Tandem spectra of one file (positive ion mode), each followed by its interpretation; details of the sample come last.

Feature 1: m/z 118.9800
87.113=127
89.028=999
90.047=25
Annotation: Reads as inorganic or metal-containing ion. A better scan would help confirm this. (p = 0.78). Observed at 11.5 min.

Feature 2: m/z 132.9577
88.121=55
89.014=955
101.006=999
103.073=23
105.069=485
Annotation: Reads as inorganic or metal-containing ion. A better scan would help confirm this. (p = 0.73). Observed at 11.4 min.

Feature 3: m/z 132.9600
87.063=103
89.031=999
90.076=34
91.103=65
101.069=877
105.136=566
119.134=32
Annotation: Reads as inorganic or metal-containing ion. A better scan would help confirm this. (p = 0.78). Observed at 11.4 min.

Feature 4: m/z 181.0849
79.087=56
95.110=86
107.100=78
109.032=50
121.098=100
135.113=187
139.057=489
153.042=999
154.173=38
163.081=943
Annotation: Tentative composition C10H13O3+. A better scan would help confirm this. Some main peaks are unassigned, so the spectrum may be mixed. Observed at 11.2 min.

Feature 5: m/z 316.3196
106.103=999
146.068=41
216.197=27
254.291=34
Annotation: Tentative composition C19H42NO2+. A better scan would help confirm this. Some main peaks are unassigned, so the spectrum may be mixed. Observed at 11.3 min.

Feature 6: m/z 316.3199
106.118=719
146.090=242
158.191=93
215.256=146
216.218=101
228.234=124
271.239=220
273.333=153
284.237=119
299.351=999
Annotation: Tentative composition C19H42NO2+. A better scan would help confirm this. Some main peaks are unassigned, so the spectrum may be mixed. Observed at 11.4 min.

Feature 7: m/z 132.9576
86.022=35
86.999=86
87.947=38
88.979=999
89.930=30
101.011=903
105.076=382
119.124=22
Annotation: Reads as inorganic or metal-containing ion. A better scan would help confirm this. (p = 0.75). Observed at 11.5 min.

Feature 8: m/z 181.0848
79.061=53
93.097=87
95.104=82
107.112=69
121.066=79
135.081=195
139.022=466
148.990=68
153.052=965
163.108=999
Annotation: Tentative composition C10H13O3+. A better scan would help confirm this. Some main peaks are unassigned, so the spectrum may be mixed. Observed at 11.2 min.

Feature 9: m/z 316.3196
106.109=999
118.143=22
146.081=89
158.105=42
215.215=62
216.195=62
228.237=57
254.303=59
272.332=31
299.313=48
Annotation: Tentative composition C19H42NO2+. A better scan would help confirm this. Some main peaks are unassigned, so the spectrum may be mixed. Observed at 11.3 min.

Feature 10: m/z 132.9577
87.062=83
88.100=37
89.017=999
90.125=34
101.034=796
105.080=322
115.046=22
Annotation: Reads as inorganic or metal-containing ion. A better scan would help confirm this. (p = 0.74). Observed at 11.4 min.

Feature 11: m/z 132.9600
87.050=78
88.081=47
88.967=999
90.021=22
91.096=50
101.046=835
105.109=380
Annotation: Reads as inorganic or metal-containing ion. A better scan would help confirm this. (p = 0.78). Observed at 11.4 min.

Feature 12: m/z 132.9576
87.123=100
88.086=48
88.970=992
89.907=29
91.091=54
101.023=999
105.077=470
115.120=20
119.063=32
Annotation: Reads as inorganic or metal-containing ion. A better scan would help confirm this. (p = 0.76). Observed at 11.4 min.

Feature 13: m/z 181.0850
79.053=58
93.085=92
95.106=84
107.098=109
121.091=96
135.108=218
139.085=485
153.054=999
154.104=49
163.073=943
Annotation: Tentative composition C10H13O3+. A better scan would help confirm this. Observed at 11.3 min.

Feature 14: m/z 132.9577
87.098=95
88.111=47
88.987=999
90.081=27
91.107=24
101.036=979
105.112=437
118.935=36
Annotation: Reads as inorganic or metal-containing ion. A better scan would help confirm this. (p = 0.77). Observed at 11.5 min.

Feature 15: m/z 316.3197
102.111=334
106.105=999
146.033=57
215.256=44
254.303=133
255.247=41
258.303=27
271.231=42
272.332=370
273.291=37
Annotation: Tentative composition C19H42NO2+. A better scan would help confirm this. Some main peaks are unassigned, so the spectrum may be mixed. Observed at 11.4 min.

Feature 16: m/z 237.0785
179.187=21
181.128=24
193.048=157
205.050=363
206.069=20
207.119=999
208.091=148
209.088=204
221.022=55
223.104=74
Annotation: Reads as siloxane background ion. A better scan would help confirm this. (p = 0.93). Observed at 11.4 min.

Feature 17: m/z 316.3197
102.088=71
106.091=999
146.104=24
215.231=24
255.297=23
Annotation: Tentative composition C19H42NO2+. Some main peaks are unassigned, so the spectrum may be mixed. Observed at 11.4 min.

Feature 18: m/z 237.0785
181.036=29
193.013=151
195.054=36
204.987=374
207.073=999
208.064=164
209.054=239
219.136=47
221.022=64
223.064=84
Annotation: Reads as siloxane background ion. A better scan would help confirm this. (p = 0.93). Observed at 11.4 min.

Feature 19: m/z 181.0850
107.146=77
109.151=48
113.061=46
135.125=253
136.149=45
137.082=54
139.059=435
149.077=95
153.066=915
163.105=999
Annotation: Tentative composition C10H13O3+. A better scan would help confirm this. Some main peaks are unassigned, so the spectrum may be mixed. Observed at 11.3 min.

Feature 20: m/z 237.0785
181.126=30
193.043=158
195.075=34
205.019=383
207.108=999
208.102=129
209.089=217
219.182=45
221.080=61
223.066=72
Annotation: Reads as siloxane background ion. A better scan would help confirm this. (p = 0.93). Observed at 11.4 min.

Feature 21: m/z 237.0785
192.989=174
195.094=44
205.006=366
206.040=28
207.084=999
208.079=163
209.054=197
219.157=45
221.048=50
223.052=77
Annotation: Reads as siloxane background ion. A better scan would help confirm this. (p = 0.93). Observed at 11.5 min.

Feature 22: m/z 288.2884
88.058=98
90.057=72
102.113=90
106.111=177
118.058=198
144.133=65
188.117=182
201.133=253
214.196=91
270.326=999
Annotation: Tentative composition C17H38NO2+. A better scan would help confirm this. Some main peaks are unassigned, so the spectrum may be mixed. Observed at 11.3 min.

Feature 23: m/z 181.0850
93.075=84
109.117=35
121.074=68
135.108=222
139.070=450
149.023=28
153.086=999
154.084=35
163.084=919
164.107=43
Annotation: Tentative composition C10H13O3+. A better scan would help confirm this. Some main peaks are unassigned, so the spectrum may be mixed. Observed at 11.3 min.

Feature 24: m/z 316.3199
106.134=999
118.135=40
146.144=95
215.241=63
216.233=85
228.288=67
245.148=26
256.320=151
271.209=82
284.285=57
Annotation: Tentative composition C19H42NO2+. A better scan would help confirm this. Some main peaks are unassigned, so the spectrum may be mixed. Observed at 11.4 min.

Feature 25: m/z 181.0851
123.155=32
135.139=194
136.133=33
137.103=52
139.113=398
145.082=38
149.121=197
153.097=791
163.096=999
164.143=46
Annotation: Tentative composition C10H13O3+. A better scan would help confirm this. Some main peaks are unassigned, so the spectrum may be mixed. Observed at 11.3 min.

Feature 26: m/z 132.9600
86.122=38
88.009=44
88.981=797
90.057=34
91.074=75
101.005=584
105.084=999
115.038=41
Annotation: Reads as inorganic or metal-containing ion. A better scan would help confirm this. (p = 0.78). Observed at 11.2 min.

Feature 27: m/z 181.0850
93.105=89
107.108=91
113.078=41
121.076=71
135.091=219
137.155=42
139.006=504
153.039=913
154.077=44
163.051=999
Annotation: Tentative composition C10H13O3+. A better scan would help confirm this. Some main peaks are unassigned, so the spectrum may be mixed. Observed at 11.3 min.

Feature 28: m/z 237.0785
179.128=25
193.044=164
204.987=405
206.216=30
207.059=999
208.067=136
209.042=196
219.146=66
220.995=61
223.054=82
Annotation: Reads as siloxane background ion. A better scan would help confirm this. (p = 0.93). Observed at 11.4 min.

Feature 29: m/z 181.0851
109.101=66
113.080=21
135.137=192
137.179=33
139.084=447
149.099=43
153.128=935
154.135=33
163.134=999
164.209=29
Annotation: Tentative composition C10H13O3+. A better scan would help confirm this. Some main peaks are unassigned, so the spectrum may be mixed. Observed at 11.3 min.

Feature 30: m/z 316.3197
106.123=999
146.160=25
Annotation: Tentative composition C19H42NO2+. A better scan would help confirm this. Some main peaks are unassigned, so the spectrum may be mixed. Observed at 11.4 min.

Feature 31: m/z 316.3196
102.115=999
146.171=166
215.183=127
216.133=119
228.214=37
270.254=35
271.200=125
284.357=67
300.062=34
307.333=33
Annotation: Tentative composition C19H42NO2+. A better scan would help confirm this. Some main peaks are unassigned, so the spectrum may be mixed. Observed at 11.4 min.

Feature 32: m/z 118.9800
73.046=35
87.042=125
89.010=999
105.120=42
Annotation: Reads as inorganic or metal-containing ion. A better scan would help confirm this. (p = 0.78). Observed at 11.4 min.

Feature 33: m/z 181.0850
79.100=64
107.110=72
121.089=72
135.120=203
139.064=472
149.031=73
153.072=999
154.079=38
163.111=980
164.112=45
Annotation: Tentative composition C10H13O3+. A better scan would help confirm this. Some main peaks are unassigned, so the spectrum may be mixed. Observed at 11.3 min.

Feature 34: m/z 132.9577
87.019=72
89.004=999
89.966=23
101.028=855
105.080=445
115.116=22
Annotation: Reads as inorganic or metal-containing ion. A better scan would help confirm this. (p = 0.74). Observed at 11.4 min.

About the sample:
Source: Homo sapiens
Mass spectrometer: LTQ Orbitrap Velos (Thermo Scientific)
Sample metadata: material: maternal plasma
Data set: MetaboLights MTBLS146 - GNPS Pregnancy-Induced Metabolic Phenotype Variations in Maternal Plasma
Tags: Homo sapiens
Repository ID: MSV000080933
